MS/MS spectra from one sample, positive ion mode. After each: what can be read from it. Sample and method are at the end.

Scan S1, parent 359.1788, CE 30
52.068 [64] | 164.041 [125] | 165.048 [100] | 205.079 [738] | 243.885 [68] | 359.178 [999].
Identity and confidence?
Tentative formulas, best first: C20H27N2O2S+, score 0.18. Retention 79 s.

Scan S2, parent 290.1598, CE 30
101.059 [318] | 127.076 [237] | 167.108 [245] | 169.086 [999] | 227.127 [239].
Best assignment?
Ion C13H24NO6+, likely [M+NH4]+ of C13H20O6; structure open. (p = 0.85) The spectrum may be mixed. Retention 79 s.
Annotated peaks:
- 227.127 C12H19O4+
- 169.086 C9H13O3+
- 127.076 C7H11O2+
- 101.059 C5H9O2+

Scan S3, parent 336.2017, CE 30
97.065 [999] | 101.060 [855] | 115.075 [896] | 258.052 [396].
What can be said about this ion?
Best ion formula, uncertain: C15H30NO7+. (p = 0.53). Retention 80 s.
Annotated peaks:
- 115.075 C6H11O2+
- 101.060 C5H9O2+
- 97.065 C6H9O+

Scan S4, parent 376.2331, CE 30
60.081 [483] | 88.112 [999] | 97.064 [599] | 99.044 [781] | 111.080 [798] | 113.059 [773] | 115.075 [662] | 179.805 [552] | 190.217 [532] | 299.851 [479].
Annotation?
Best ion formula, uncertain: C18H34NO7+. This scan alone may not settle the call. (p = 0.86). Retention 79 s.
Annotated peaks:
- 115.075 C6H11O2+
- 113.059 C6H9O2+
- 111.080 C7H11O+
- 99.044 C5H7O2+
- 97.064 C6H9O+
- 88.112 C5H14N+
- 60.081 C3H10N+

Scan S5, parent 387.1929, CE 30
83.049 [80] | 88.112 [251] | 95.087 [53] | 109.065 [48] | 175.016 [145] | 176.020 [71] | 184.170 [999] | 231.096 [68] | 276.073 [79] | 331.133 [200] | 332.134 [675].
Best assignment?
Low-mass fragments fit 88.112 C5H14N+, 83.049 C5H7O+. Retention 80 s.

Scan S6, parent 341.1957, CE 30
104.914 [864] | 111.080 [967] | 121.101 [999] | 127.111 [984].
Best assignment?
Best ion formula, uncertain: C18H29O6+. (p = 0.90) The spectrum may be mixed. Retention 79 s.
Annotated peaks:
- 127.111 C8H15O+
- 121.101 C9H13+
- 111.080 C7H11O+

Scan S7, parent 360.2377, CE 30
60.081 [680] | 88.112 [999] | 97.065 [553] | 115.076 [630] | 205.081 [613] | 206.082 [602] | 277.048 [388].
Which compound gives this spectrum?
Best ion formula, uncertain: C18H34NO6+. (p = 0.59) The spectrum may be mixed. Retention 79 s.
Annotated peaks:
- 115.076 C6H11O2+
- 97.065 C6H9O+
- 88.112 C5H14N+
- 60.081 C3H10N+

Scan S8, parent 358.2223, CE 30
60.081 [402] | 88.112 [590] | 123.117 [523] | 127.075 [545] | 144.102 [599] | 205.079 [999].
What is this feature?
Best ion formula, uncertain: C18H32NO6+. This scan alone may not settle the call. (p = 0.83) The spectrum may be mixed. Retention 79 s.
Annotated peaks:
- 144.102 C7H14NO2+
- 127.075 C7H11O2+
- 123.117 C9H15+
- 88.112 C5H14N+
- 60.081 C3H10N+

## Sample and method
Organism or sample type: Caenorhabditis elegans
Mass spectrometer: Thermo Orbitrap ID-X Tribrid
Medium: NGM plates with OP50, 51 mM NaCl
Method: positive mode lipidomics, C18
Material: whole worms (day 1 adults)
Genotype: osm-8(dr170) mutant
Time: day 1 adult
Sample: chromatography: Reversed phase; Thermo Accucore Vanquish C18+ UHPLC (100 x 2.1mm, 1.5um)
Title: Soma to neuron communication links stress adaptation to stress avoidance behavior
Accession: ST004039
